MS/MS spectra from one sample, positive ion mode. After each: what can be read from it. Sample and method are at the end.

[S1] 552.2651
{"peaks": [[87.044,25,"C4H7O2+"],[149.094,5],[155.070,100,"C8H11O3+"],[173.081,28,"C8H13O4+"],[185.843,5],[224.007,5],[241.107,11,"C12H17O5+"],[241.789,4],[259.118,20,"C12H19O6+"],[277.128,12,"C12H21O7+"],[313.091,5],[345.154,12,"C16H25O8+"],[349.672,6],[379.713,5],[537.063,5]]}
Tentatively CC(O)CC(=O)OC(C)CC(=O)OC(C)CC(=O)OC(C)CC(=O)OC(C)CC(=O)OC(C)CC(=O)O or a related isomer (C24H38O13, [M+NH4]+). Class: Carboxylic acids and derivatives. (p = 0.53). Eluted at 231 s.
Possible structures for C24H38O13 [M+NH4]+ (probability): 50% CC(O)CC(=O)OC(C)CC(=O)OC(C)CC(=O)OC(C)CC(=O)OC(C)CC(=O)OC(C)CC(=O)O; 50% other

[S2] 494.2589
{"peaks": [[83.049,4,"C5H7O+"],[85.065,4,"C5H9O+"],[111.044,9,"C6H7O2+"],[137.831,4],[155.070,90,"C8H11O3+"],[165.995,4],[173.081,15,"C8H13O4+"],[217.107,13,"C10H17O5+"],[239.986,4],[320.791,5],[389.180,9,"C18H29O9+"],[433.207,100,"C20H33O10+ loss of C2H7NO"]]}
Likely formula C22H36O11 ([M+NH4]+, ion C22H40NO11+). Class: Carboxylic acids and derivatives. (p = 0.86). Eluted at 220 s.
Possible structures for C22H36O11 [M+NH4]+ (probability): 9% O=C1CCCCC(=O)OCCOCCOC(=O)CCCCC(=O)OCCOCCOCCO1 (in silico); 3% O=C1CCCCC(=O)OCCOC(=O)CCCCC(=O)OCCOCCOCCOCCO1 (in silico); 88% other

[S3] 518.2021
{"peaks": [[75.100,6],[100.007,6],[149.023,19,"C8H5O3+"],[193.050,7,"C10H9O4+"],[194.915,6],[215.786,5],[341.065,9,"C18H13O7+"],[359.078,10,"C18H15O8+"],[385.092,20,"C20H17O8+"],[423.938,8],[429.118,25,"C22H21O9+ loss of C4H11NO"],[473.145,100,"C24H25O10+ loss of C2H7N"]]}
Tentative composition C26H32NO10+. (p = 0.65). Eluted at 243 s.

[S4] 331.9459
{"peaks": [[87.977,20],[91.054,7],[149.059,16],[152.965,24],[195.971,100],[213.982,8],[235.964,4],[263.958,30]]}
Reads as inorganic or metal-containing ion. (p = 0.80). Eluted at 761 s.

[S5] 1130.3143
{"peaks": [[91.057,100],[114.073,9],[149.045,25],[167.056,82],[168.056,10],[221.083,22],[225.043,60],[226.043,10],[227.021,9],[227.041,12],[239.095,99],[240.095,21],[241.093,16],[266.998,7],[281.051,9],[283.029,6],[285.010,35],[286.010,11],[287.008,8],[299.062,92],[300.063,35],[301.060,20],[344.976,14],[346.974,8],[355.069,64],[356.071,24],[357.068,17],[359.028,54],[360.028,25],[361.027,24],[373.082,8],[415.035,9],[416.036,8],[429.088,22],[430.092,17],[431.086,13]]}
Reads as siloxane background ion. (p = 0.95). Eluted at 811 s.

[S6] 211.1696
{"peaks": [[80.948,18],[81.070,10,"C6H9+"],[83.049,7,"C5H7O+"],[83.086,8,"C6H11+"],[85.029,19,"C4H5O2+"],[85.101,4,"C6H13+"],[87.956,5],[93.070,7,"C7H9+"],[95.085,13,"C7H11+"],[97.065,11,"C6H9O+"],[97.101,8,"C7H13+"],[99.044,50,"C5H7O2+"],[101.096,14,"C6H13O+"],[105.034,16],[109.065,6,"C7H9O+"],[109.101,13,"C8H13+"],[111.081,15,"C7H11O+"],[111.117,4,"C8H15+"],[113.060,14,"C6H9O2+ loss of C7H14"],[115.112,5,"C7H15O+ loss of C6H8O"],[121.101,6,"C9H13+ loss of C4H10O2"],[123.117,10,"C9H15+ loss of C4H8O2"],[125.096,6,"C8H13O+ loss of C5H10O"],[127.075,14,"C7H11O2+ loss of C6H12"],[129.127,5,"C8H17O+ loss of C5H6O"],[135.117,7,"C10H15+ loss of C3H8O2"],[137.096,10,"C9H13O+ loss of C4H10O"],[139.112,17,"C9H15O+ loss of C4H8O"],[141.091,5,"C8H13O2+ loss of C5H10"],[149.060,23],[151.111,5,"C10H15O+ loss of C3H8O"],[153.127,6,"C10H17O+ loss of C3H6O"],[155.107,57,"C9H15O2+ loss of C4H8"],[175.149,5,"C13H19+ loss of 2 H2O"],[193.159,20,"C13H21O+ loss of H2O"],[211.169,100,"C13H23O2+ precursor"]]}
Likely formula C13H22O2 ([M+H]+, ion C13H23O2+). (p = 0.87). Eluted at 284 s.
Possible structures for C13H22O2 [M+H]+ (probability): 7% 10-methyldodec-3-en-4-olide, CCC(C)CCCCCC1=CCC(=O)O1; 6% Cepanone, CCCCCCCCC1OC(C)=CC1=O; 87% other

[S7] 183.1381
{"peaks": [[81.070,9,"C6H9+"],[85.101,4],[93.070,6,"C7H9+ loss of C4H10O2"],[95.086,10,"C7H11+ loss of C4H8O2"],[99.044,100,"C5H7O2+ loss of C6H12"],[107.086,12,"C8H11+ loss of C3H8O2"],[109.065,4,"C7H9O+ loss of C4H10O"],[109.101,6,"C8H13+ loss of C3H6O2"],[111.081,3],[113.060,12,"C6H9O2+ loss of C5H10"],[113.964,35],[121.101,7,"C9H13+ loss of C2H6O2"],[123.080,6,"C8H11O+ loss of C3H8O"],[123.117,16,"C9H15+ loss of C2H4O2"],[127.075,8,"C7H11O2+ loss of C4H8"],[131.974,17],[137.133,7,"C10H17+ loss of CH2O2"],[141.959,6],[147.117,4],[159.969,7],[165.128,18,"C11H17O+ loss of H2O"],[183.138,76,"C11H19O2+ precursor"]]}
Likely formula C11H18O2 ([M+H]+, ion C11H19O2+). (p = 0.89). Eluted at 249 s.

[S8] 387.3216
{"peaks": [[115.087,100,"C5H11N2O+"],[116.071,8,"C5H10NO2+"],[175.015,4],[268.263,7,"C17H34NO+"],[331.132,7],[333.289,3],[351.300,12,"C21H39N2O2+ loss of 2 H2O"],[369.312,11,"C21H41N2O3+ loss of H2O"],[387.320,6,"C21H43N2O4+ precursor"]]}
Tentatively 3-hydroxyhexadecanoyl ornithine, CCCCCCCCCCCCCC(O)CC(=O)NC(CCCN)C(=O)O or a related isomer (C21H42N2O4, [M+H]+). Class: Carboxylic acids and derivatives. (p = 0.62). Eluted at 262 s.
Possible structures for C21H42N2O4 [M+H]+ (probability): 62% 3-hydroxyhexadecanoyl ornithine, CCCCCCCCCCCCCC(O)CC(=O)NC(CCCN)C(=O)O; 38% other

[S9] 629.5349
{"peaks": [[249.194,14,"C13H26N2NaO+"],[292.200,66,"C14H27N3NaO2+"],[569.500,9,"C35H66N2NaO2+ loss of CH4N2O"],[629.534,100,"C36H70N4NaO3+ precursor"]]}
Tentative composition C36H70N4NaO3+. (p = 0.56). Eluted at 528 s.

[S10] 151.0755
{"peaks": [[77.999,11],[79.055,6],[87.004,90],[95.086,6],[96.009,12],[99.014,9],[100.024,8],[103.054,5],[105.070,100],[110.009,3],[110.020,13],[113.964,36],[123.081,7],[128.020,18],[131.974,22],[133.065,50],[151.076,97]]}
Ion formula C9H11O2+; adduct and structure open. Possibly formed in the source. Eluted at 295 s.

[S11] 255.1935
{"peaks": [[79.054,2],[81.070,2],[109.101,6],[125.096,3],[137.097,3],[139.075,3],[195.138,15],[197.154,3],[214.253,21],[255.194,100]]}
Small ions: 79.054 C6H7+. No confident formula. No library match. Eluted at 280 s.

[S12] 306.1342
{"peaks": [[83.086,20,"C6H11+"],[97.101,9,"C7H13+"],[167.994,100,"C7H6NS2+"],[306.135,41,"C17H24NS2+ precursor"]]}
Tentative composition C17H24NS2+. (p = 0.51). Eluted at 230 s.

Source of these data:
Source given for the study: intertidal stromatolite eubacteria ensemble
Mass spectrometer: Q Exactive
Study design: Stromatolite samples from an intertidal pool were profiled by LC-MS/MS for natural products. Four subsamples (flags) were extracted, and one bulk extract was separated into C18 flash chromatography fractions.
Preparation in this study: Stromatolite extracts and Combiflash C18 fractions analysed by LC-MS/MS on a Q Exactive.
Sample metadata: setting: intertidal pool
Title: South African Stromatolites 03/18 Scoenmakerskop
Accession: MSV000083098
